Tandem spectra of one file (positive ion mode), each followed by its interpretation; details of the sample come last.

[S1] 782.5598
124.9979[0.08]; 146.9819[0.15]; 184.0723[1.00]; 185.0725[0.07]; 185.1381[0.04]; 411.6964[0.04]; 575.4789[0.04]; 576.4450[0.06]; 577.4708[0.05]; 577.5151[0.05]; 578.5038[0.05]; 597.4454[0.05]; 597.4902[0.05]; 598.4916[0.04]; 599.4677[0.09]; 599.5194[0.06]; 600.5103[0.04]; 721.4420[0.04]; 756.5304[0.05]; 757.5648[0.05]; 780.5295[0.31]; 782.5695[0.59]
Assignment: Tentative composition C42H82NNaO8P+. This ion alone may not settle the call. Retention time: 14.4 min.
Assigned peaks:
782.5695: C42H82NNaO8P+ precursor
597.4454: C31H66O8P+
146.9819: C2H5NaO4P+

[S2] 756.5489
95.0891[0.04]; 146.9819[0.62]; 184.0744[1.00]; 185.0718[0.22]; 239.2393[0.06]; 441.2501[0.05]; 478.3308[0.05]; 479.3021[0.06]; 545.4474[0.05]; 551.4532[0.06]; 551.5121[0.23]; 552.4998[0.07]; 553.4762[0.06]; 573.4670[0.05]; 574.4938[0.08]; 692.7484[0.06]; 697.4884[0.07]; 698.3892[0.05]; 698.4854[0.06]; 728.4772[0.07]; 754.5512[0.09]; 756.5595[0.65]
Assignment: Likely the lipid PC 34:3 (C42H78NO8P, [M+H]+). Retention time: 14.6 min.
Assigned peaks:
756.5595: C42H79NO8P+ precursor
553.4762: C34H66O3P+
552.4998: C34H66NO4+
551.5121: C39H67O+

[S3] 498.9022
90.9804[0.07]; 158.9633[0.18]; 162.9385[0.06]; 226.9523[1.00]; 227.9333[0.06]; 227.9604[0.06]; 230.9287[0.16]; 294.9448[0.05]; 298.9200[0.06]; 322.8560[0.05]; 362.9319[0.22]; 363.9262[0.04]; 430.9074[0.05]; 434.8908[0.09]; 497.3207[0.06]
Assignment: Reads as inorganic or metal-containing ion. Retention time: 14.6 min.

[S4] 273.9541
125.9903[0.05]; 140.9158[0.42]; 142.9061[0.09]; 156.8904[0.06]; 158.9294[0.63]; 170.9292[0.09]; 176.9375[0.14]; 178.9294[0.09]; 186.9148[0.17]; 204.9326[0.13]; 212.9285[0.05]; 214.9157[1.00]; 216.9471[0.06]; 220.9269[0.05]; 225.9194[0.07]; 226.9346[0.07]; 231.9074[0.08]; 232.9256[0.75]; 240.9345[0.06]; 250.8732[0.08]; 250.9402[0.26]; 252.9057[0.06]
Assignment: Reads as inorganic or metal-containing ion. Retention time: 14.7 min.

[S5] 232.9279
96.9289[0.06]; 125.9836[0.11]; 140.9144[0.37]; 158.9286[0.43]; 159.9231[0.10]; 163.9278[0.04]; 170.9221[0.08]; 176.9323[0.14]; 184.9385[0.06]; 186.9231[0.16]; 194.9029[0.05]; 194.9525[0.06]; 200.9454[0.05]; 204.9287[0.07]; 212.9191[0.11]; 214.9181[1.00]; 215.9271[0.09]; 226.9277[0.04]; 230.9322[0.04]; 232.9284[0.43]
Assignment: Reads as inorganic or metal-containing ion. Retention time: 14.7 min.

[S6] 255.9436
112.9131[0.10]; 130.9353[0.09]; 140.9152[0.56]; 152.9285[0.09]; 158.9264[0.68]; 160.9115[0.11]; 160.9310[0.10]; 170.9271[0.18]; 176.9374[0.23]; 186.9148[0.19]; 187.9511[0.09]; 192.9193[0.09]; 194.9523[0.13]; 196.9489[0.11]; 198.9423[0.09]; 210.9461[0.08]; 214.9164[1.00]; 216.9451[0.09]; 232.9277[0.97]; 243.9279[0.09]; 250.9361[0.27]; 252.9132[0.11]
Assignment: Reads as inorganic or metal-containing ion. Retention time: 14.7 min.

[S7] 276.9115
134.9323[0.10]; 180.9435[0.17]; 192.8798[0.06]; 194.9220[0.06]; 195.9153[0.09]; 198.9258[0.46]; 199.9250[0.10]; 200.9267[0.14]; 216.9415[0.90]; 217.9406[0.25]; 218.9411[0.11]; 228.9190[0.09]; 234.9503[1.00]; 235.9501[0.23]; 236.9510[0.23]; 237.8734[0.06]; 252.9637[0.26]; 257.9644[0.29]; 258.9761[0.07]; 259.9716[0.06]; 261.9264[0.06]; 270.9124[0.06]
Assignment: Reads as inorganic or metal-containing ion. Retention time: 15.0 min.

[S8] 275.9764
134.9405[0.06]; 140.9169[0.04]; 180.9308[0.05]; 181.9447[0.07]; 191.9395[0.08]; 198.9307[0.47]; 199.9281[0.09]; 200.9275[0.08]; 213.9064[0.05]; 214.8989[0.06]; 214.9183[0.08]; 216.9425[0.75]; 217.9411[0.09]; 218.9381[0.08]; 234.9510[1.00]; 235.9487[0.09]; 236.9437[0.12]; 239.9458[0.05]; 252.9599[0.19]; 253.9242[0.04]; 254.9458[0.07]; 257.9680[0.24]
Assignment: Reads as inorganic or metal-containing ion. Retention time: 15.2 min.

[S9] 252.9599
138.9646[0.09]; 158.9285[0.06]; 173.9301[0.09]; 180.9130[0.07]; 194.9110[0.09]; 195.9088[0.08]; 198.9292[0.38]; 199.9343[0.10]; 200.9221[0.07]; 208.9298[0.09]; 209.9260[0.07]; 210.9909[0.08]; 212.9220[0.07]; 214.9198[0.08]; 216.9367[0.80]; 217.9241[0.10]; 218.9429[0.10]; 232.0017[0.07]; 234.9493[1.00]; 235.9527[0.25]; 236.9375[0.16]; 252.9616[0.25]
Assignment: Reads as inorganic or metal-containing ion. Retention time: 15.5 min.

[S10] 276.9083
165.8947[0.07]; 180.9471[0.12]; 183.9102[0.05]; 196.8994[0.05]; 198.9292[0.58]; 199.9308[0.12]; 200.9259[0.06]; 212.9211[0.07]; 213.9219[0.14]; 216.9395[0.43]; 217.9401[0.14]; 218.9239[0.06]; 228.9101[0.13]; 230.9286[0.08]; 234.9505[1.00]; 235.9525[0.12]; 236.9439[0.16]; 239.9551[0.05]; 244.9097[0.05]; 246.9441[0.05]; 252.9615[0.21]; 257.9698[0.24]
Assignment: Reads as inorganic or metal-containing ion. Retention time: 15.5 min.

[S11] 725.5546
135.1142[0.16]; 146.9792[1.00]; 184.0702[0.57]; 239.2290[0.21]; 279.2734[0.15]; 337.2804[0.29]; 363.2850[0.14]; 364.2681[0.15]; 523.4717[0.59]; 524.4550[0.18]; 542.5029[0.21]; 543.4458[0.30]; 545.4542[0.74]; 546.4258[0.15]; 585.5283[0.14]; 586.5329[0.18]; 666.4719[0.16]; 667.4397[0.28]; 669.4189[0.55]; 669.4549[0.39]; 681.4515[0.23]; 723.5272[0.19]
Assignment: A weak lead: SM 34:1;O2, C39H79N2O6P, [M+Na]+. Retention time: 16.7 min.

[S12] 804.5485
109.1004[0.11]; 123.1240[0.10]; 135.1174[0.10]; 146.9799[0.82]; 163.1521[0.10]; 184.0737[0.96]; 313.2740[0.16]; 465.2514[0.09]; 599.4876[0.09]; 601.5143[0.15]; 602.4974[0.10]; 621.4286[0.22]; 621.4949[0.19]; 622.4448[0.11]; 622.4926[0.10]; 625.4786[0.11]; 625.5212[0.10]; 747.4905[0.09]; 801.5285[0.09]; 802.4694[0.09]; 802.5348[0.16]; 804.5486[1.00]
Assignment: Likely formula C46H78NO8P ([M+H]+, ion C46H79NO8P+). Retention time: 16.7 min.
Assigned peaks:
804.5486: C46H79NO8P+ precursor
747.4905: C43H72O8P+ (loss of C3H7N)
313.2740: C19H37O3+
135.1174: C10H15+
109.1004: C8H13+

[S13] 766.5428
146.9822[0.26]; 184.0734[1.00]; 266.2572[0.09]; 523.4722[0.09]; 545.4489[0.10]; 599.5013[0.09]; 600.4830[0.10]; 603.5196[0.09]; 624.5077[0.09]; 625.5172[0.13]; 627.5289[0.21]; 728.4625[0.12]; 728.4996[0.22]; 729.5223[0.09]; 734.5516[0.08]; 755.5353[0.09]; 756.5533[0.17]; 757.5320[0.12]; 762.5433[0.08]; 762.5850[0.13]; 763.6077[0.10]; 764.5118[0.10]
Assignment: Tentative composition C41H78NNaO8P+. This ion alone may not settle the call. Retention time: 16.8 min.

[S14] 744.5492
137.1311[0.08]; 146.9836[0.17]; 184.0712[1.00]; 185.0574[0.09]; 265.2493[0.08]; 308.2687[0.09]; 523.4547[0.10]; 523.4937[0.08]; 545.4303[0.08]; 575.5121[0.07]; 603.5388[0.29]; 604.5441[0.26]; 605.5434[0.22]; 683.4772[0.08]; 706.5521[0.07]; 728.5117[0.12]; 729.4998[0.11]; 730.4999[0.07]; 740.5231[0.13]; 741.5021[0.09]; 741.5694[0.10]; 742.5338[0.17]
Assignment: Likely formula C41H78NO8P ([M+H]+, ion C41H79NO8P+). Retention time: 16.8 min.
Assigned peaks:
603.5388: C39H71O4+
575.5121: C34H72O4P+
545.4303: C31H62O5P+
265.2493: C18H33O+
146.9836: C4H4O4P+
137.1311: C10H17+

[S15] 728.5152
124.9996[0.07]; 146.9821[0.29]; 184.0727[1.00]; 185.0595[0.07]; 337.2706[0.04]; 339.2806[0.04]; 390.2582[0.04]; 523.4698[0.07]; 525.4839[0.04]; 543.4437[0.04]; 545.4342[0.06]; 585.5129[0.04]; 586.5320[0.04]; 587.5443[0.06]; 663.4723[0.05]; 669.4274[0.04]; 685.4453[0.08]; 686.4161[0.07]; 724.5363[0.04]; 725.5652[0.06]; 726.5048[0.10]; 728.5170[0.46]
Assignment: Likely formula C40H74NO8P ([M+H]+, ion C40H75NO8P+). Class: Glycerophospholipids. Retention time: 17.0 min.
Assigned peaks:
728.5170: C40H75NO8P+ precursor
663.4723: C39H68O6P+ (loss of CH7NO2)
587.5443: C39H71O3+
543.4437: C35H59O4+
523.4698: C33H63O4+
337.2706: C21H37O3+
185.0595: C12H9O2+
146.9821: C4H4O4P+
124.9996: C2H6O4P+

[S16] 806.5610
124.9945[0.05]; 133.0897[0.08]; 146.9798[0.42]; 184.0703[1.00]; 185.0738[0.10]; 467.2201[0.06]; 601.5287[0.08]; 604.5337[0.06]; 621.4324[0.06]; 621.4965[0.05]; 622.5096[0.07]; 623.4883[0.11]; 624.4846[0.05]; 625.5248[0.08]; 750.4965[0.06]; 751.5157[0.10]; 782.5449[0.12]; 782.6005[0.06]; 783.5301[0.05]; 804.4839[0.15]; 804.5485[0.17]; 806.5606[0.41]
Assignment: Tentative composition C46H81NO8P+. Retention time: 17.1 min.

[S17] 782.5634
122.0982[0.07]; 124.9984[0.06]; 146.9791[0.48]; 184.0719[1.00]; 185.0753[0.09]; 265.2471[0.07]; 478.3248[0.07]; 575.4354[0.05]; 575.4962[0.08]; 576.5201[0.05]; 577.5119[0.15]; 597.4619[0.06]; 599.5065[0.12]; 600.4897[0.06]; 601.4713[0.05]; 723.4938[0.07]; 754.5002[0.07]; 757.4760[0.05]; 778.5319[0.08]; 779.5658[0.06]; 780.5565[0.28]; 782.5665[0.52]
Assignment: Tentative composition C44H81NO8P+. Class: Glycerophospholipids. Retention time: 17.3 min.
Assigned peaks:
782.5665: C44H81NO8P+ precursor
723.4938: C41H72O8P+ (loss of C3H9N)
599.5065: C39H67O4+
597.4619: C35H66O5P+
478.3248: C24H49NO6P+
124.9984: C2H6O4P+

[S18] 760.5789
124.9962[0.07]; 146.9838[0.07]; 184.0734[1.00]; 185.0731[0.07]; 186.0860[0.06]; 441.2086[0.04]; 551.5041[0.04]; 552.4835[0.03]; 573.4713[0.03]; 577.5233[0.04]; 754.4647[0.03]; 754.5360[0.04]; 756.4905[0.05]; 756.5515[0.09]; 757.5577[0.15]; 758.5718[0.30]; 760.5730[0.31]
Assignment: Likely formula C42H82NO8P ([M+H]+, ion C42H83NO8P+). Class: Glycerophospholipids. A better scan would help confirm this. Retention time: 17.4 min.
Assigned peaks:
577.5233: C37H69O4+
146.9838: C4H4O4P+

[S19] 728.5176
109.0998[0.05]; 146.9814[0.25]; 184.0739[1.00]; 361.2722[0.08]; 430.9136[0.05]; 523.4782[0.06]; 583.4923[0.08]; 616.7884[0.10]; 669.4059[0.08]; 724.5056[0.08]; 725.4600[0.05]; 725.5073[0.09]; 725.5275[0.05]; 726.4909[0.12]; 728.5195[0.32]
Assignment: Likely formula C40H74NO8P ([M+H]+, ion C40H75NO8P+). Class: Glycerophospholipids. Retention time: 17.5 min.
Assigned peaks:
728.5195: C40H75NO8P+ precursor
361.2722: C23H37O3+
109.0998: C8H13+

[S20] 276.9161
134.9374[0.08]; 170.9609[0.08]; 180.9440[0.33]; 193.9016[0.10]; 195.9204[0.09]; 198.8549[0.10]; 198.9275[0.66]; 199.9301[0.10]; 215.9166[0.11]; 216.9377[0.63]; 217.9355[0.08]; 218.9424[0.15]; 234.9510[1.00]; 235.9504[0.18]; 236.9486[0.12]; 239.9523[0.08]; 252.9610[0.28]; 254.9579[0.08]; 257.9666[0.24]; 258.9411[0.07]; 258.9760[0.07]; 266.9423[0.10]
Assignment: Reads as inorganic or metal-containing ion. Retention time: 17.9 min.

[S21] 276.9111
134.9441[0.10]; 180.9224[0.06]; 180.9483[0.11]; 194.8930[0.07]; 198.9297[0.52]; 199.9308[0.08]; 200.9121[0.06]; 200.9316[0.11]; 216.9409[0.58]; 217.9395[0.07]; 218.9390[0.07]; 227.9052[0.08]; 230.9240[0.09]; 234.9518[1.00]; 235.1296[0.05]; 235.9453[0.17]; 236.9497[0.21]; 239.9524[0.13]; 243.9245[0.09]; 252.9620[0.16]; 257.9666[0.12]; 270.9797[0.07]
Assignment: Reads as inorganic or metal-containing ion. Retention time: 17.9 min.

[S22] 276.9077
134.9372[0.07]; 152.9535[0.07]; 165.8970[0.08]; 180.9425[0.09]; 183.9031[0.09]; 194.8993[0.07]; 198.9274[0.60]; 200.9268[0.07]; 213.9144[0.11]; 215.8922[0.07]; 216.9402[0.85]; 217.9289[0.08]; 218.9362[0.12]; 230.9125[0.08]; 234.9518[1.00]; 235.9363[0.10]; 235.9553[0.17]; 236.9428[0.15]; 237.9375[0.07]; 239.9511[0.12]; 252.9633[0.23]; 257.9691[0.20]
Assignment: Reads as inorganic or metal-containing ion. A better scan would help confirm this. Retention time: 18.4 min.

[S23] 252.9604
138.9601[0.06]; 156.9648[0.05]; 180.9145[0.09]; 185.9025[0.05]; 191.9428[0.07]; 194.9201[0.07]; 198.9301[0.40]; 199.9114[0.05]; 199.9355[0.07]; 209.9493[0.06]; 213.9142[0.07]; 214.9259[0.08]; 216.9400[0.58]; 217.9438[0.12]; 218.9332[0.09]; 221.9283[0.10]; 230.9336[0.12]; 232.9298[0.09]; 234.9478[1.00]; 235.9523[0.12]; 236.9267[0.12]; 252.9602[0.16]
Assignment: Reads as inorganic or metal-containing ion. Retention time: 18.4 min.

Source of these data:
Study organism: Mus musculus
Acquired on: maXis 4G
Study design: A small example dataset for GNPS molecular networking combining metabolite extracts from diseased human lung tissue and from microbial isolates. It focuses on visualizing quinolone metabolites. No controlled intervention is designed.
Clinical group: diseased lung
Material: lung tissue
Title: Subset of metabolome from diseased human lung for protocol example
Accession: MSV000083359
